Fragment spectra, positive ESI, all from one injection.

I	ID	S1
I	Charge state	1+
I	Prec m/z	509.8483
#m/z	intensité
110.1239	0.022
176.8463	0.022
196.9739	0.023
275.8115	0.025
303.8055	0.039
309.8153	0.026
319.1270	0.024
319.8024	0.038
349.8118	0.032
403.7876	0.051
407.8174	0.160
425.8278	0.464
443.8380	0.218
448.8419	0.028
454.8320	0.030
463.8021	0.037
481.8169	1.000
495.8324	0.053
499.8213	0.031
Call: Reads as inorganic or metal-containing ion. It comes off at 149 s.

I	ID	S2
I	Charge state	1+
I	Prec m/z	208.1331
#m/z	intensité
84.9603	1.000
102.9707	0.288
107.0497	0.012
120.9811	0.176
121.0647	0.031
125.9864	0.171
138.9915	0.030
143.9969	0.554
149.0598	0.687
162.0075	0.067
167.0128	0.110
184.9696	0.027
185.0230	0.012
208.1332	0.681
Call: Best ion formula, uncertain: C12H18NO2+. Some main peaks are unassigned, so the spectrum may be mixed. It comes off at 135 s.

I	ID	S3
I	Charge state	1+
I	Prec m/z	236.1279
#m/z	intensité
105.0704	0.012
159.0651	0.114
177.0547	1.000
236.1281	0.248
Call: Best ion formula, uncertain: C13H18NO3+. It comes off at 136 s.
Assigned peaks: 236.1281: precursor; 177.0547: C10H9O3+

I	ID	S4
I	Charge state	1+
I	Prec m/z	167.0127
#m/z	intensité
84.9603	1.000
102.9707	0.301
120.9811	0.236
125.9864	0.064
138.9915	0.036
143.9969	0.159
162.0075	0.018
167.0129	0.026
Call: Reads as inorganic or metal-containing ion. It comes off at 136 s.

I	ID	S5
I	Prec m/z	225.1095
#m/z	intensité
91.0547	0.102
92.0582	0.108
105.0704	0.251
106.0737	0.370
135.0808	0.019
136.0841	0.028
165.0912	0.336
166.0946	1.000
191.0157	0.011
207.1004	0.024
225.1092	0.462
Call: Best ion formula, uncertain: C10H18NaO4+. This spectrum alone may not be enough to confirm it. It comes off at 160 s.

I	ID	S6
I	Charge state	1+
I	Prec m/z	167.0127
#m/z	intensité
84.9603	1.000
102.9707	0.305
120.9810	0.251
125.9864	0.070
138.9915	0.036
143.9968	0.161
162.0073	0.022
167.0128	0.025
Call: Reads as inorganic or metal-containing ion. It comes off at 146 s.

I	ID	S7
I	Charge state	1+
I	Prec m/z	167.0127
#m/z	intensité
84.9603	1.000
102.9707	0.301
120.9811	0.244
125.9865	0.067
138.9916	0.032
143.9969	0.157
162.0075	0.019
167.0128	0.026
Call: Reads as inorganic or metal-containing ion. It comes off at 163 s.

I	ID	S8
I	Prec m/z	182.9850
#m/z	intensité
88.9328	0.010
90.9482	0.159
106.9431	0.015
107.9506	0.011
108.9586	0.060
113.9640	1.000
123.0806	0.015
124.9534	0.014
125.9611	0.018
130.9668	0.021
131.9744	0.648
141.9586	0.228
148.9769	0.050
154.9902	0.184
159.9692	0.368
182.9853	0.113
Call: Reads as inorganic or metal-containing ion. It comes off at 146 s.

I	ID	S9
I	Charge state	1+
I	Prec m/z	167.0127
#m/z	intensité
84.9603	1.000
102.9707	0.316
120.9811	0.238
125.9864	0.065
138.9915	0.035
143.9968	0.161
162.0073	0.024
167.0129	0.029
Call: Reads as inorganic or metal-containing ion. It comes off at 158 s.

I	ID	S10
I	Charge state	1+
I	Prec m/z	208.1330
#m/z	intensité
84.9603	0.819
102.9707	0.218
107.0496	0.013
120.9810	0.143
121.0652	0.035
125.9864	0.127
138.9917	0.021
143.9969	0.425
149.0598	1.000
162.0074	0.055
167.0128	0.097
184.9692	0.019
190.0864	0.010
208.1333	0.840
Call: Best ion formula, uncertain: C12H18NO2+. It comes off at 140 s.

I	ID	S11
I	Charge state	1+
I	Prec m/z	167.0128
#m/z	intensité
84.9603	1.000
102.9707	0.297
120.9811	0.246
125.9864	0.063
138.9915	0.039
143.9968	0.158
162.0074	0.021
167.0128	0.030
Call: Reads as inorganic or metal-containing ion. It comes off at 130 s.

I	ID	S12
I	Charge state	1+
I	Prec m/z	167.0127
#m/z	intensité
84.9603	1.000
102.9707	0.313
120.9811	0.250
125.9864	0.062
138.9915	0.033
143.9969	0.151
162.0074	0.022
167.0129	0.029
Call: Reads as inorganic or metal-containing ion. It comes off at 141 s.

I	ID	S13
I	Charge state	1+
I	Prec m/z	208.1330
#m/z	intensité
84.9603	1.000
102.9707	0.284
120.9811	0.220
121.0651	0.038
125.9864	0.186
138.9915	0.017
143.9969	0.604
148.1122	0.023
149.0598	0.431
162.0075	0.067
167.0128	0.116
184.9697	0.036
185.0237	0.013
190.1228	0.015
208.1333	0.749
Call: Best ion formula, uncertain: C12H18NO2+. Some main peaks are unassigned, so the spectrum may be mixed. It comes off at 152 s.

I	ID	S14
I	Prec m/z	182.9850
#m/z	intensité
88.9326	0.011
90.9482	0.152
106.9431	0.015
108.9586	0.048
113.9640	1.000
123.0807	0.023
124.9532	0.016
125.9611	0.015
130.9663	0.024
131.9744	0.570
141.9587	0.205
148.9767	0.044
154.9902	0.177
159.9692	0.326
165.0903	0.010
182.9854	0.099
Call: Reads as inorganic or metal-containing ion. It comes off at 151 s.

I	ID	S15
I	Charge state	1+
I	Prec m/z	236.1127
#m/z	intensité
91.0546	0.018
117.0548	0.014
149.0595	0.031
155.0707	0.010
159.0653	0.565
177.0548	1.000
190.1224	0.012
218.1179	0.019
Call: Likely triacetin, CC(=O)OCC(COC(C)=O)OC(C)=O (C9H14O6, [M+NH4]+). It comes off at 127 s.

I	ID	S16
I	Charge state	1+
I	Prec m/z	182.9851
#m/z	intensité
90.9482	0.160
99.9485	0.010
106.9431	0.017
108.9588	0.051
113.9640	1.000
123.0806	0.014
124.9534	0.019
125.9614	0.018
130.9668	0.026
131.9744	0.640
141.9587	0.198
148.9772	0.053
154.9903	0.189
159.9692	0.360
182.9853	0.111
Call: Reads as inorganic or metal-containing ion. It comes off at 135 s.

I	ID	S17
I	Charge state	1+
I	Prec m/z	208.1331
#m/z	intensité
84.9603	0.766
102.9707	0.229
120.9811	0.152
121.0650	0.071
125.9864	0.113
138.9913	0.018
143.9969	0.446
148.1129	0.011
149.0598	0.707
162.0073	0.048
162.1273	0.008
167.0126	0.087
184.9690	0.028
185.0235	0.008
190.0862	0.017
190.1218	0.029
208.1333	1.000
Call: Best ion formula, uncertain: C12H18NO2+. This spectrum alone may not be enough to confirm it. It comes off at 163 s.

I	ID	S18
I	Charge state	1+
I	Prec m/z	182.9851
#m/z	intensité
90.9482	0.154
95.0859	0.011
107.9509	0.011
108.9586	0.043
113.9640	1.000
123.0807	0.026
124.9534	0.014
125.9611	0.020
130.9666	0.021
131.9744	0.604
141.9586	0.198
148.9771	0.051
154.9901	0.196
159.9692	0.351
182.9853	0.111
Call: Reads as inorganic or metal-containing ion. It comes off at 159 s.

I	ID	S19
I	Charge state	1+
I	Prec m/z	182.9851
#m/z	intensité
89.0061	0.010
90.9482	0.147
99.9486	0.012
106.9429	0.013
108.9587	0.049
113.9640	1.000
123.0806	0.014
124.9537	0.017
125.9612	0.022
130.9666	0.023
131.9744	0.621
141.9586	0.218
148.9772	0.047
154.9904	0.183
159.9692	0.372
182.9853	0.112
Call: Reads as inorganic or metal-containing ion. It comes off at 130 s.

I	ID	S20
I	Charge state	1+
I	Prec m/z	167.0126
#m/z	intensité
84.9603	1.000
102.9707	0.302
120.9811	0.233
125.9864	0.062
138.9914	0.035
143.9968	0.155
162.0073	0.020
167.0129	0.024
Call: Reads as inorganic or metal-containing ion. It comes off at 152 s.

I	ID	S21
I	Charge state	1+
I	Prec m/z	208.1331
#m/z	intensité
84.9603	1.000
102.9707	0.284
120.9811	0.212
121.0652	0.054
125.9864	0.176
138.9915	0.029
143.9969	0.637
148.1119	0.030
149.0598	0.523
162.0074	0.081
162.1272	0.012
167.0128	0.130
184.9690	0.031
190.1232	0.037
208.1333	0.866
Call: Best ion formula, uncertain: C12H18NO2+. Some main peaks are unassigned, so the spectrum may be mixed. It comes off at 158 s.

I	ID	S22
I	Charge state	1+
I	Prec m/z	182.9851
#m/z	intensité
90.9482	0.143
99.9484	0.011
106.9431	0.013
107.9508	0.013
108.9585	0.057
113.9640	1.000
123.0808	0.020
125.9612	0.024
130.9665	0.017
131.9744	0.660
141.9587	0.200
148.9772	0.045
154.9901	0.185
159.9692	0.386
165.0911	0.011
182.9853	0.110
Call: Reads as inorganic or metal-containing ion. It comes off at 140 s.

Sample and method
Mass spectrometer: Q Exactive
Study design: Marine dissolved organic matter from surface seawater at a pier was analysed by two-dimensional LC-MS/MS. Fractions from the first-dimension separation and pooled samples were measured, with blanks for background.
Sample: run type: blank; method: acidic mobile phase
Project: 2D-DOM I
Accession: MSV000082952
